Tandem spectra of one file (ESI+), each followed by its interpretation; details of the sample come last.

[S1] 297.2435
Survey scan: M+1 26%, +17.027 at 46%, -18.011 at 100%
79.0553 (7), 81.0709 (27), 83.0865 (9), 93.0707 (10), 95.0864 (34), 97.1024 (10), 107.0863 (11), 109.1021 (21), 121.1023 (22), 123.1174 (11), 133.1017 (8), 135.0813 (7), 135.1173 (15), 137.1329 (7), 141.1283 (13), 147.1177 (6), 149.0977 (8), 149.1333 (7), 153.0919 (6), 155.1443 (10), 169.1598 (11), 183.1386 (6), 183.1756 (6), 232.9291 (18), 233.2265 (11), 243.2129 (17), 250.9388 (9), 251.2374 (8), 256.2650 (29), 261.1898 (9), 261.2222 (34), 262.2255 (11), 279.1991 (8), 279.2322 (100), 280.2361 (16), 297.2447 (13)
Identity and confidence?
The ion is C18H33O3+. RT = 1.8 min Collision energy 25.

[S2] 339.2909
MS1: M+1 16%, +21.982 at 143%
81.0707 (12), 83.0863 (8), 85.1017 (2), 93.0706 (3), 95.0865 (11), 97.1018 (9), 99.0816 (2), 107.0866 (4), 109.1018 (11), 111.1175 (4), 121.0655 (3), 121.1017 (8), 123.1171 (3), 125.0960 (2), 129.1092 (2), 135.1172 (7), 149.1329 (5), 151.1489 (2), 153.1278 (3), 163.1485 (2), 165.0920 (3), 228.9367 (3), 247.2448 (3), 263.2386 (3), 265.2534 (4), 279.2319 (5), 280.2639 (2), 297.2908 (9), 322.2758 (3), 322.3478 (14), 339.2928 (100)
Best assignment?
The ion is C21H39O3+. Estimated probability 1.00. RT = 1.8 min Collision energy 25.
Peaks: 339.2928 = C21H39O3+ precursor; 263.2386 = C18H31O+; 247.2448 = C18H31+; 165.0920 = C10H13O2+; 153.1278 = C10H17O+; 151.1489 = C11H19+; 149.1329 = C11H17+; 135.1172 = C10H15+; 123.1171 = C9H15+; 121.1017 = C9H13+; 121.0655 = C8H9O+; 111.1175 = C8H15+; 109.1018 = C8H13+; 107.0866 = C8H11+; 99.0816 = C6H11O+; 97.1018 = C7H13+; 95.0865 = C7H11+; 93.0706 = C7H9+; 85.1017 = C6H13+; 83.0863 = C6H11+; 81.0707 = C6H9+

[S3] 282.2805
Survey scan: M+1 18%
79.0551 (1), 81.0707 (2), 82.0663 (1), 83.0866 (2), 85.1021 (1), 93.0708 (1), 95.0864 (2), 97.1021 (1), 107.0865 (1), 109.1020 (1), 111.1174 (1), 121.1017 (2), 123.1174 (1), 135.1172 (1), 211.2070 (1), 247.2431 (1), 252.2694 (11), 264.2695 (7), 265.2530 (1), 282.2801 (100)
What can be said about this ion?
Probably SPB 18:1;O2, C18H37NO2, as [M+H-H2O]+. RT = 1.9 min Collision energy 25.

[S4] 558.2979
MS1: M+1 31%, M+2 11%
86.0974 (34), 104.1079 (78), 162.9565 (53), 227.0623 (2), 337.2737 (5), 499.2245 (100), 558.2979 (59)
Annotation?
Probably LPC 18:2, C26H50NO7P, as [M+K]+. Estimated probability 0.80. RT = 1.8 min Collision energy 25.
Peaks: 558.2979 = C26H50KNO7P+ precursor; 499.2245 = C23H41KO7P+; 162.9565 = C2H5KO4P+; 104.1079 = C5H14NO+; 86.0974 = C5H12N+

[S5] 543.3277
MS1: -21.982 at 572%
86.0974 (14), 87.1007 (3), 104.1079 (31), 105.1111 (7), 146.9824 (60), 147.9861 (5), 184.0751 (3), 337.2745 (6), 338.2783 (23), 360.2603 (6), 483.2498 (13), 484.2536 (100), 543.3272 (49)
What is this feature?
The ion is C26H50NNaO7P+. What was isolated is the M+1 isotope of that ion. RT = 1.7 min Collision energy 25.

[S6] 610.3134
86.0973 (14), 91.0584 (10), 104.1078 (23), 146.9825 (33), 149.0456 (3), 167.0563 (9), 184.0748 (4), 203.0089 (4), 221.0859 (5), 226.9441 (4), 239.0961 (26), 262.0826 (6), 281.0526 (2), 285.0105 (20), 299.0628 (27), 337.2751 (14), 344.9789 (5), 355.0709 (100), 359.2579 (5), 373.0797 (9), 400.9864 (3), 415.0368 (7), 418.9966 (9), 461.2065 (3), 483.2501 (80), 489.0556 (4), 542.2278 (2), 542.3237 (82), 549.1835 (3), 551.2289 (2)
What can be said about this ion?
Reads as siloxane background ion. A better scan would help confirm this. Estimated probability 0.93. The spectrum may be mixed. RT = 1.7 min Collision energy 25.

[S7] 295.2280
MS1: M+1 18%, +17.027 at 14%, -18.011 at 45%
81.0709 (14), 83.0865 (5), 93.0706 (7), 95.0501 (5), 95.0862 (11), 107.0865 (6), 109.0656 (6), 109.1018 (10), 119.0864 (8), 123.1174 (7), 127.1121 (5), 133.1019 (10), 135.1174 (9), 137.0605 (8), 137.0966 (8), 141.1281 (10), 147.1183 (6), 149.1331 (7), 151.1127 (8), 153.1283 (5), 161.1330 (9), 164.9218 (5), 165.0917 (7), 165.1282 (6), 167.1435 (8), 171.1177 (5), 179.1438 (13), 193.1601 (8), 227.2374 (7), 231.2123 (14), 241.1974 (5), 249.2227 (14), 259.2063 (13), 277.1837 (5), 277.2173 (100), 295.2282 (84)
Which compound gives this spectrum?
The ion is C18H31O3+. RT = 1.8 min Collision energy 25.

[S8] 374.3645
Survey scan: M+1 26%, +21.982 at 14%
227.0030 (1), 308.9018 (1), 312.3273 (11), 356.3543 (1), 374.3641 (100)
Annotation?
Best ion formula, uncertain: C22H48NO3+. RT = 1.9 min Collision energy 25.

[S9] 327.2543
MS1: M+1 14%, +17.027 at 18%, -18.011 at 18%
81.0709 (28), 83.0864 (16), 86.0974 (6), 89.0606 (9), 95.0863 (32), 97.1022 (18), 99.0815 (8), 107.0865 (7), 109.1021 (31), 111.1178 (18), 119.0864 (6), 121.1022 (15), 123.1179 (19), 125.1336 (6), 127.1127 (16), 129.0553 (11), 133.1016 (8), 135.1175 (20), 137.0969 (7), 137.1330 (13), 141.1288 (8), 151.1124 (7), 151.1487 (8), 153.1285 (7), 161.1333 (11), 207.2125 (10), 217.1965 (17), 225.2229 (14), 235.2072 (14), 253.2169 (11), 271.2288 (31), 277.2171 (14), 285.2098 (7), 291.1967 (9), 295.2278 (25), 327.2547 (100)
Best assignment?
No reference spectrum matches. No confident formula. Low-mass fragments fit 153.1285 C10H17O+, 151.1487 C11H19+, 141.1288 C9H17O+, 137.1330 C10H17+, 135.1175 C10H15+, 127.1127 C8H15O+, 125.1336 C9H17+, 123.1179 C9H15+, 121.1022 C9H13+, 119.0864 C9H11+, 111.1178 C8H15+, 109.1021 C8H13+, 107.0865 C8H11+, 99.0815 C6H11O+, 97.1022 C7H13+, 95.0863 C7H11+, 89.0606 C4H9O2+, 86.0974 C5H12N+, 83.0864 C6H11+, 81.0709 C6H9+. Commonly read as 89.0606 (polyethylene glycol unit), 86.0974 (leucine or isoleucine immonium), though other structures fit. RT = 1.8 min Collision energy 25.

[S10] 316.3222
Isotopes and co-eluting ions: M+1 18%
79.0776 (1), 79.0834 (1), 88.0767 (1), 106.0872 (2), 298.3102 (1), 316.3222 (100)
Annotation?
Best ion formula, uncertain: C19H42NO2+. Estimated probability 0.76. RT = 1.7 min Collision energy 25.

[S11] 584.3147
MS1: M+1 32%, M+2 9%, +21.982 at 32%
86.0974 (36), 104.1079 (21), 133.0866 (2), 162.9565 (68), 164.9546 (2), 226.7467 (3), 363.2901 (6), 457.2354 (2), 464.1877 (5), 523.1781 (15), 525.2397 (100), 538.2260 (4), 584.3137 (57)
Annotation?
Best ion formula, uncertain: C28H52KNO7P+. This ion alone may not settle the call. Estimated probability 0.77. RT = 1.8 min Collision energy 25.
Peaks: 584.3137 = C28H52KNO7P+ precursor; 162.9565 = C2H5KO4P+; 104.1079 = C5H14NO+; 86.0974 = C5H12N+

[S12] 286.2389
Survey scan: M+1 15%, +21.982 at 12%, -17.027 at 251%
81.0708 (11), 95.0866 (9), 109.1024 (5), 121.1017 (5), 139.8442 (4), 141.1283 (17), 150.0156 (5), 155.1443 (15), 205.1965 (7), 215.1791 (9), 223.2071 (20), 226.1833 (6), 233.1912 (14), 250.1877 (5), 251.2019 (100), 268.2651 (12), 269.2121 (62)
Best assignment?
Likely formula C16H28O3 ([M+NH4]+, ion C16H32NO3+). Estimated probability 0.86. RT = 1.9 min Collision energy 25.
Peaks: 251.2019 = C16H27O2+; 233.1912 = C16H25O+; 223.2071 = C15H27O+; 205.1965 = C15H25+; 155.1443 = C10H19O+; 141.1283 = C9H17O+; 121.1017 = C9H13+; 109.1024 = C8H13+; 95.0866 = C7H11+; 81.0708 = C6H9+

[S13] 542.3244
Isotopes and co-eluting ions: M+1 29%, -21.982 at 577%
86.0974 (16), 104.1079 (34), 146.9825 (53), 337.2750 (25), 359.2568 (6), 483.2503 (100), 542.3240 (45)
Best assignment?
The ion is C26H50NNaO7P+. Estimated probability 0.99. RT = 1.7 min Collision energy 25.
Peaks: 542.3240 = C26H50NNaO7P+ precursor; 337.2750 = C19H38NaO3+; 146.9825 = C2H5NaO4P+; 104.1079 = C5H14NO+; 86.0974 = C5H12N+

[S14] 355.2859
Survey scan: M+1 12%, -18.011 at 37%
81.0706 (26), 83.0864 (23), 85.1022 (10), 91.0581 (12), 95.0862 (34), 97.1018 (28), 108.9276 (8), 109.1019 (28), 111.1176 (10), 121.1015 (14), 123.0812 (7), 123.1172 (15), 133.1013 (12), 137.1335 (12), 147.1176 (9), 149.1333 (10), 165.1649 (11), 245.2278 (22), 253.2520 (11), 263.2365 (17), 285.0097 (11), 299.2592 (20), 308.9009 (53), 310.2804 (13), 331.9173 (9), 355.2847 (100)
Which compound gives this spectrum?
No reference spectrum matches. No confident formula. Low-mass fragments fit 165.1649 C12H21+, 149.1333 C11H17+, 147.1176 C11H15+, 137.1335 C10H17+, 123.0812 C8H11O+, 111.1176 C8H15+, 109.1019 C8H13+, 97.1018 C7H13+, 95.0862 C7H11+, 85.1022 C6H13+, 83.0864 C6H11+, 81.0706 C6H9+. RT = 2.0 min Collision energy 25.

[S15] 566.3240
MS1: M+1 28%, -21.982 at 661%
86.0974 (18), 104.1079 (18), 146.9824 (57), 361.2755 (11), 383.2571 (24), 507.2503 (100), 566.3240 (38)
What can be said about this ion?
The ion is C28H50NNaO7P+. RT = 1.7 min Collision energy 25.

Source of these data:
Instrument: Thermo Q Exactive Plus Orbitrap
Run type: pooled QC
Method: positive mode, reversed phase C18
This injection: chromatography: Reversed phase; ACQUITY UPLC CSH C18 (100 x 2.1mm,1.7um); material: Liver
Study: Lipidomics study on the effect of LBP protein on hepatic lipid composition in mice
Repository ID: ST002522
